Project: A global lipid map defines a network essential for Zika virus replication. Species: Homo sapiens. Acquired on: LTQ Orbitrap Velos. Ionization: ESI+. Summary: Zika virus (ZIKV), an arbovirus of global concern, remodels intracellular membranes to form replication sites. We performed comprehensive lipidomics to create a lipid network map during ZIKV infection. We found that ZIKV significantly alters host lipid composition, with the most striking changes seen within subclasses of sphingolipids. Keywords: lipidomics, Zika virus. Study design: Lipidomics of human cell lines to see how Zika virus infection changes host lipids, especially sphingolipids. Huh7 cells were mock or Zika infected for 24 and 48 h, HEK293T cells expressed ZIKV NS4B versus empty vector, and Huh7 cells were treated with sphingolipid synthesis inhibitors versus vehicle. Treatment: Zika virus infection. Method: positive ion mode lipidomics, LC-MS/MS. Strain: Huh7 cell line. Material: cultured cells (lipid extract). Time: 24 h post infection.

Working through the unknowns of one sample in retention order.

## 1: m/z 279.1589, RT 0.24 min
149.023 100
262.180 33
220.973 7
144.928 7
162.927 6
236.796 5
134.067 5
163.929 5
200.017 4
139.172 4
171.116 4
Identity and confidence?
Likely formula C16H22O4 ([M+H]+, ion C16H23O4+). Class: Benzene and substituted derivatives. This scan alone may not settle the call.
Ranked candidates for C16H22O4 [M+H]+: Dibutyl phthalate, CCCCOC(=O)c1ccccc1C(=O)OCCCC, p=27%; Diisobutyl phthalate, CC(C)COC(=O)c1ccccc1C(=O)OCC(C)C, p=8%; Octyl hydrogen phthalate, CCCCCCCCOC(=O)c1ccccc1C(=O)O, p=6%; something else, p=59%
Peak formulas, by exact mass: m/z 149.023 C8H5O3+; m/z 171.116 C13H15+

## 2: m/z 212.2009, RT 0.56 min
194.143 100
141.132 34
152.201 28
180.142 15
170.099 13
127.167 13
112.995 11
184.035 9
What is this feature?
Best ion formula, uncertain: C13H26NO+. This scan alone may not settle the call. Much of the strong signal is not assigned to this ion.

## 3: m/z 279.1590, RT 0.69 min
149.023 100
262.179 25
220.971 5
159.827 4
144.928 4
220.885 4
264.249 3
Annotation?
Likely formula C16H22O4 ([M+H]+, ion C16H23O4+). This scan alone may not settle the call.
Ranked candidates for C16H22O4 [M+H]+: Dibutyl phthalate, CCCCOC(=O)c1ccccc1C(=O)OCCCC, p=22%; Diisobutyl phthalate, CC(C)COC(=O)c1ccccc1C(=O)OCC(C)C, p=7%; Octyl hydrogen phthalate, CCCCCCCCOC(=O)c1ccccc1C(=O)O, p=5%; something else, p=66%
Peak formulas, by exact mass: m/z 149.023 C8H5O3+

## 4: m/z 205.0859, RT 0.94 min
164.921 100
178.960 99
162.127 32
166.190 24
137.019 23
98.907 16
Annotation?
Reads as inorganic or metal-containing ion.

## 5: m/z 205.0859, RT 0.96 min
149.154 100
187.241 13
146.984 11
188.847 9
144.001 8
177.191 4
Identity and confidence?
Reads as inorganic or metal-containing ion. This scan alone may not settle the call.

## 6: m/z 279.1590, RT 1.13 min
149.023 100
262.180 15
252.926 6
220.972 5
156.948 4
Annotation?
Best ion formula, uncertain: C16H23O4+. Class: Benzene and substituted derivatives. This scan alone may not settle the call.
Ranked candidates for C16H22O4 [M+H]+: Octyl hydrogen phthalate, CCCCCCCCOC(=O)c1ccccc1C(=O)O, p=12%; Diisobutyl phthalate, CC(C)COC(=O)c1ccccc1C(=O)OCC(C)C, p=4%; Dibutyl phthalate, CCCCOC(=O)c1ccccc1C(=O)OCCCC, p=3%; something else, p=81%
Peak formulas, by exact mass: m/z 149.023 C8H5O3+

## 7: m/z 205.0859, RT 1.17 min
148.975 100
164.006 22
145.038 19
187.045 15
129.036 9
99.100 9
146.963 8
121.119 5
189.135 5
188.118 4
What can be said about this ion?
Reads as inorganic or metal-containing ion. This scan alone may not settle the call.

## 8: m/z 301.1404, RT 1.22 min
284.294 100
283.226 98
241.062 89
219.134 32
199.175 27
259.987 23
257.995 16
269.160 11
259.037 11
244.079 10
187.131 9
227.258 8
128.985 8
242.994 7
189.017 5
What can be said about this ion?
Best ion formula, uncertain: C16H22NaO4+. This ion alone may not settle the call. Much of the strong signal is not assigned to this ion.

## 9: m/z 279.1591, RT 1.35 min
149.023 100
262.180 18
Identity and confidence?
Likely formula C16H22O4 ([M+H]+, ion C16H23O4+).
Ranked candidates for C16H22O4 [M+H]+: Diisobutyl phthalate, CC(C)COC(=O)c1ccccc1C(=O)OCC(C)C, p=27%; Dibutyl phthalate, CCCCOC(=O)c1ccccc1C(=O)OCCCC, p=5%; Octyl hydrogen phthalate, CCCCCCCCOC(=O)c1ccccc1C(=O)O, p=4%; something else, p=64%
Peak formulas, by exact mass: m/z 149.023 C8H5O3+

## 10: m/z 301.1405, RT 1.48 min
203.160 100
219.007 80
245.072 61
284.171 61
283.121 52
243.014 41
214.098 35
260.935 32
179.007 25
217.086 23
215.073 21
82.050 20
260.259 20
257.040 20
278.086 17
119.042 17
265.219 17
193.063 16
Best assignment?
Best ion formula, uncertain: C16H22NaO4+. This scan alone may not settle the call. Much of the strong signal is not assigned to this ion.

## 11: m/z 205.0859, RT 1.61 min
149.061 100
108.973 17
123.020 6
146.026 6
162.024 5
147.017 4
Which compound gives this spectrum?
Reads as inorganic or metal-containing ion. This scan alone may not settle the call.

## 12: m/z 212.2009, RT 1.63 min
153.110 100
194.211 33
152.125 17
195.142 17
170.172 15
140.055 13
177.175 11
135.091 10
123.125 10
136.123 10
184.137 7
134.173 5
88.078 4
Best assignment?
Best ion formula, uncertain: C13H26NO+. This scan alone may not settle the call. Much of the strong signal is not assigned to this ion.

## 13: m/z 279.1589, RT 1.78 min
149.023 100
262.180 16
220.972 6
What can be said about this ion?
Likely formula C16H22O4 ([M+H]+, ion C16H23O4+).
Ranked candidates for C16H22O4 [M+H]+: Dibutyl phthalate, CCCCOC(=O)c1ccccc1C(=O)OCCCC, p=30%; Diisobutyl phthalate, CC(C)COC(=O)c1ccccc1C(=O)OCC(C)C, p=11%; MEHP, CCCCC(CC)COC(=O)c1ccccc1C(=O)O, p=7%; Octyl hydrogen phthalate, CCCCCCCCOC(=O)c1ccccc1C(=O)O, p=5%; something else, p=47%
Peak formulas, by exact mass: m/z 149.023 C8H5O3+

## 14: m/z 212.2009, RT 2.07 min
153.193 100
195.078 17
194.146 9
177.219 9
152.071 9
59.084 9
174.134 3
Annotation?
Best ion formula, uncertain: C13H26NO+. This scan alone may not settle the call. Much of the strong signal is not assigned to this ion.

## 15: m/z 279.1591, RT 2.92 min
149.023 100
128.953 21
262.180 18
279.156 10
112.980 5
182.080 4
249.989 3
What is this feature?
Likely formula C16H22O4 ([M+H]+, ion C16H23O4+). This scan alone may not settle the call.
Ranked candidates for C16H22O4 [M+H]+: Dibutyl phthalate, CCCCOC(=O)c1ccccc1C(=O)OCCCC, p=29%; Diisobutyl phthalate, CC(C)COC(=O)c1ccccc1C(=O)OCC(C)C, p=9%; MEHP, CCCCC(CC)COC(=O)c1ccccc1C(=O)O, p=6%; Octyl hydrogen phthalate, CCCCCCCCOC(=O)c1ccccc1C(=O)O, p=4%; something else, p=52%
Peak formulas, by exact mass: m/z 149.023 C8H5O3+; m/z 279.156 precursor

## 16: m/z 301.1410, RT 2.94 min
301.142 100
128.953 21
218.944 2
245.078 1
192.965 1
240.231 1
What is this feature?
Composition C16H22NaO4+; not identified further. This ion alone may not settle the call.

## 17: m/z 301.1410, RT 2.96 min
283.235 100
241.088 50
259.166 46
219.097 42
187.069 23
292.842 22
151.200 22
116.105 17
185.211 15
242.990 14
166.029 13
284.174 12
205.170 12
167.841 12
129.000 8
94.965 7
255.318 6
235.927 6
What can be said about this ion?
Best ion formula, uncertain: C16H22NaO4+. This ion alone may not settle the call. Much of the strong signal is not assigned to this ion.

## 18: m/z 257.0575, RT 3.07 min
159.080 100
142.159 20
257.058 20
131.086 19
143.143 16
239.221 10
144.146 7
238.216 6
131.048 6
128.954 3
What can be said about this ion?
Losses from the precursor: H3PO4 to 159.080. By mass alone: 131.086 C10H11+.

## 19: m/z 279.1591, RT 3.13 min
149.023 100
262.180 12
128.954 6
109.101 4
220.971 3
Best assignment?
Likely formula C16H22O4 ([M+H]+, ion C16H23O4+).
Ranked candidates for C16H22O4 [M+H]+: Dibutyl phthalate, CCCCOC(=O)c1ccccc1C(=O)OCCCC, p=30%; Diisobutyl phthalate, CC(C)COC(=O)c1ccccc1C(=O)OCC(C)C, p=11%; MEHP, CCCCC(CC)COC(=O)c1ccccc1C(=O)O, p=7%; Octyl hydrogen phthalate, CCCCCCCCOC(=O)c1ccccc1C(=O)O, p=5%; something else, p=47%
Peak formulas, by exact mass: m/z 149.023 C8H5O3+

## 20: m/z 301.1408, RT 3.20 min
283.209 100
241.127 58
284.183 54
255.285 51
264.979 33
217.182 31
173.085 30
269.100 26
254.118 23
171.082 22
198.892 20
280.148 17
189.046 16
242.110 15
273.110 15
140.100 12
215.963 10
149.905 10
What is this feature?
Composition C16H22NaO4+; not identified further. This ion alone may not settle the call. Much of the strong signal is not assigned to this ion.

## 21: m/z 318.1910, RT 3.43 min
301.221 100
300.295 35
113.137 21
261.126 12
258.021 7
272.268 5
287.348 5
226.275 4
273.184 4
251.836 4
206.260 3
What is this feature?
Best ion formula, uncertain: C15H28NO6+. The call may need more than this one scan. Much of the strong signal is not assigned to this ion.

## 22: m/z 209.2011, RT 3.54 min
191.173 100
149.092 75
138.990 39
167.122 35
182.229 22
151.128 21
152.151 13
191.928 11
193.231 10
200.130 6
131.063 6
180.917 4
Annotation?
Reads as siloxane background ion. This scan alone may not settle the call.

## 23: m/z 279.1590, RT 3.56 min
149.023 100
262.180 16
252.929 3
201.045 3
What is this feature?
Likely formula C16H22O4 ([M+H]+, ion C16H23O4+). Class: Benzene and substituted derivatives. This scan alone may not settle the call.
Ranked candidates for C16H22O4 [M+H]+: Dibutyl phthalate, CCCCOC(=O)c1ccccc1C(=O)OCCCC, p=30%; Diisobutyl phthalate, CC(C)COC(=O)c1ccccc1C(=O)OCC(C)C, p=10%; MEHP, CCCCC(CC)COC(=O)c1ccccc1C(=O)O, p=7%; Octyl hydrogen phthalate, CCCCCCCCOC(=O)c1ccccc1C(=O)O, p=5%; something else, p=48%
Peak formulas, by exact mass: m/z 149.023 C8H5O3+

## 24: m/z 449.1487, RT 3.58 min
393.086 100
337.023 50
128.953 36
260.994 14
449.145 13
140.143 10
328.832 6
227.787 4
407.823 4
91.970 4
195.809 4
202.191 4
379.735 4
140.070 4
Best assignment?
Losses from the precursor: C4H8 to 393.086. By mass alone: 140.143 C9H18N+.

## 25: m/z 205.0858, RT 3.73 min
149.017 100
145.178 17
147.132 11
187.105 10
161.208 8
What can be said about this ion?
Best ion formula, uncertain: C12H13O3+. This scan alone may not settle the call. Much of the strong signal is not assigned to this ion.
